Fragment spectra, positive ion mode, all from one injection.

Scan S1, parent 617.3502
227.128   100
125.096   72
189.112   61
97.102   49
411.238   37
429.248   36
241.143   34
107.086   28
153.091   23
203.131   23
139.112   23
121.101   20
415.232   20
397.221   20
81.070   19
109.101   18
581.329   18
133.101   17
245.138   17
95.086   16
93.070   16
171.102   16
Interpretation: Precursor loses 2 H2O to 581.329. Ion formula probably C31H53O12+. RT = 300 s

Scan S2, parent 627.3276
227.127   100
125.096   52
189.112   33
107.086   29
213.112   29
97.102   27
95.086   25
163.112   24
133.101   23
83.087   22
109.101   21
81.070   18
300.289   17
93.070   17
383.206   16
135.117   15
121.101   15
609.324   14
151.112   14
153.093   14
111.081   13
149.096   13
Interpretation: By mass alone: 133.101 C10H13+, 125.096 C8H13O+, 107.086 C8H11+, 97.102 C7H13+, 95.086 C7H11+. Tentative formulas, best first: C34H47N2O9+ 0.17. RT = 301 s

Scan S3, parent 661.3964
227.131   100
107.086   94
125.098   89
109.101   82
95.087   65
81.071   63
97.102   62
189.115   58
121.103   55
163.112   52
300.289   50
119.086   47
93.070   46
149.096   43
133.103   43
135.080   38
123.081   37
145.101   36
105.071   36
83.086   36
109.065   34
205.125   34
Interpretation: By mass alone: 119.086 C9H11+, 109.101 C8H13+, 107.086 C8H11+, 97.102 C7H13+, 81.071 C6H9+. RT = 301 s

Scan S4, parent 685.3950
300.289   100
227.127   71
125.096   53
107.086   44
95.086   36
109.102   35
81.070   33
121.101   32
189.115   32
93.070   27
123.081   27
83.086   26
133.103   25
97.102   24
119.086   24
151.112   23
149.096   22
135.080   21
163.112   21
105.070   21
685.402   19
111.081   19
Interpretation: Ion formula probably C39H57O10+. Confidence 0.58. RT = 302 s.
Structure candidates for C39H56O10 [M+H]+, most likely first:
CC=C(C)C1OC2(CC3CC(CC=C(C)C(OC(=O)C(C)C)C(C)C=CC=C4COC5C(OC)C(C)=CC(C(=O)O3)C45O)O2)C(O)CC1C, p=0.21
CC=C(C)C1OC2(CC3CC(CC=C(C)CC(C)C=CC=C4COC5C(O)C(COC(=O)CC(C)C)=CC(C(=O)O3)C45O)O2)C(O)CC1C, p=0.06
CC=C(C)C1OC2(CC3CC(CC=C(C)CC(C)C=CC=C4COC5C(O)C(C)=CC(C(=O)O3)C45O)O2)C(O)C(COC(=O)C(C)C)C1C, p=0.03
not listed, p=0.70

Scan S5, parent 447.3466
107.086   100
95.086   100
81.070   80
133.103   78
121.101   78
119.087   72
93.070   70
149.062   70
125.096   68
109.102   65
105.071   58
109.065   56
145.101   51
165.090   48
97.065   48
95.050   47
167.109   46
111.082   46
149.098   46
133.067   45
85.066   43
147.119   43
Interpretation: By mass alone: 121.101 C9H13+, 107.086 C8H11+, 95.086 C7H11+, 93.070 C7H9+, 81.070 C6H9+. Tentative formulas, best first: C28H47O4+ 0.48. RT = 302 s

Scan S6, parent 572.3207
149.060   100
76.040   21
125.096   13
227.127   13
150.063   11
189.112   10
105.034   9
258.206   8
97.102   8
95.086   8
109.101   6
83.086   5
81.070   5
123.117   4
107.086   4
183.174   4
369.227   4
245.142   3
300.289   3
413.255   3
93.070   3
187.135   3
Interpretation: By mass alone: 125.096 C8H13O+, 109.101 C8H13+, 97.102 C7H13+, 95.086 C7H11+, 76.040 C2H6NO2+. Tentative formulas, best first: C32H46NO8+ 0.64. RT = 303 s

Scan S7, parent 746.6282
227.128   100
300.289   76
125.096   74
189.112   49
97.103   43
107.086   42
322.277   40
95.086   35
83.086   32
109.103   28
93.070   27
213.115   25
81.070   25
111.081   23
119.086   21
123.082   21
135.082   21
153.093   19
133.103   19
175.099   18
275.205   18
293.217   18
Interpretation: By mass alone: 125.096 C8H13O+, 107.086 C8H11+, 95.086 C7H11+, 93.070 C7H9+, 83.086 C6H11+. RT = 303 s

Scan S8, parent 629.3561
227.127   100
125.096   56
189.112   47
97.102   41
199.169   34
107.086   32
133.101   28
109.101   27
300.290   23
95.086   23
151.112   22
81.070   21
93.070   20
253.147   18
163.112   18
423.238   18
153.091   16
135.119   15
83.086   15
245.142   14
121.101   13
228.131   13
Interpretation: C32H53O12+; most likely C32H52O12 as [M+H]+. No structure assigned. Confidence 0.74. RT = 304 s

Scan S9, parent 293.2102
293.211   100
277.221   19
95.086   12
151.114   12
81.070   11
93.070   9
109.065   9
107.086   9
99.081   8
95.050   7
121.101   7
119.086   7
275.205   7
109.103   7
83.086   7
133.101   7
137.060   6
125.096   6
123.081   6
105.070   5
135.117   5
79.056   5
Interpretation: Composition C18H29O3+; not identified further. Class: Fatty Acyls. Confidence 1.00. RT = 304 s

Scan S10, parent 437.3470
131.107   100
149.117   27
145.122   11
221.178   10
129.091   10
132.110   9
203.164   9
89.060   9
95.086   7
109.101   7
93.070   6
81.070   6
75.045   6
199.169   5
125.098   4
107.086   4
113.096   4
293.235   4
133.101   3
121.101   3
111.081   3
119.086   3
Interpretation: By mass alone: 149.117 C7H17O3+, 145.122 C8H17O2+, 131.107 C7H15O2+, 129.091 C7H13O2+, 89.060 C4H9O2+. Tentative formulas, best first: C23H49O7+ 0.52. Top candidate: [M+H]+ of C23H48O7. RT = 305 s

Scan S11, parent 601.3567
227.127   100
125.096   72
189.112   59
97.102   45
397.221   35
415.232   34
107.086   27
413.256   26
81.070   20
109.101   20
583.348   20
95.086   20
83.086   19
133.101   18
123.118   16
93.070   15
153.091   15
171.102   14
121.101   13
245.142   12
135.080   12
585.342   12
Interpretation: Precursor loses H2O to 583.348. Ion formula probably C31H53O11+. Another ion of the same compound would help confirm this. Confidence 0.81. RT = 307 s

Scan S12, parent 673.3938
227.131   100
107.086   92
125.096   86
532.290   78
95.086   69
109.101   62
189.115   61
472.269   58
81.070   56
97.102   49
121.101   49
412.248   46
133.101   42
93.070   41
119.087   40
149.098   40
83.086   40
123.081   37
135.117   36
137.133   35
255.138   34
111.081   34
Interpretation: Composition C38H57O10+; not identified further. Confidence 0.97. RT = 307 s

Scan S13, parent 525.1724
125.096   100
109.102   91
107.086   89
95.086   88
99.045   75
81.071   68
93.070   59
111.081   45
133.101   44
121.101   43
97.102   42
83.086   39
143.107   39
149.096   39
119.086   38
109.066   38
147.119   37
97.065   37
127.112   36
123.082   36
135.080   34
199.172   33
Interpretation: Ion formula probably C26H30NaO10+. Another ion of the same compound would help confirm this. Confidence 0.62. RT = 307 s

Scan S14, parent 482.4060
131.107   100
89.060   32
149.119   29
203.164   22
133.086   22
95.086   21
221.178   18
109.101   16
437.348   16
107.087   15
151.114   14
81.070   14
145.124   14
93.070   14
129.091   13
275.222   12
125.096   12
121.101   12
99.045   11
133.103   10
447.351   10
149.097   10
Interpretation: Precursor loses C2H7N to 437.348. By mass alone: 133.086 C6H13O3+, 131.107 C7H15O2+, 109.101 C8H13+, 95.086 C7H11+, 89.060 C4H9O2+. Often a marker: 133.086 (polyethylene glycol unit), 89.060 (polyethylene glycol unit); isomers are possible. RT = 308 s

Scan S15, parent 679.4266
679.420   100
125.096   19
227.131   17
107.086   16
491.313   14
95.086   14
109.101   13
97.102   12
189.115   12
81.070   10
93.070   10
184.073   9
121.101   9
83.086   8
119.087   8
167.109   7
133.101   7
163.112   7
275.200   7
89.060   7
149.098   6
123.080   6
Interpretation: By mass alone: 125.096 C8H13O+, 109.101 C8H13+, 107.086 C8H11+, 97.102 C7H13+, 95.086 C7H11+. RT = 309 s

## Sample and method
Species: Homo sapiens
Acquired on: Q Exactive
Study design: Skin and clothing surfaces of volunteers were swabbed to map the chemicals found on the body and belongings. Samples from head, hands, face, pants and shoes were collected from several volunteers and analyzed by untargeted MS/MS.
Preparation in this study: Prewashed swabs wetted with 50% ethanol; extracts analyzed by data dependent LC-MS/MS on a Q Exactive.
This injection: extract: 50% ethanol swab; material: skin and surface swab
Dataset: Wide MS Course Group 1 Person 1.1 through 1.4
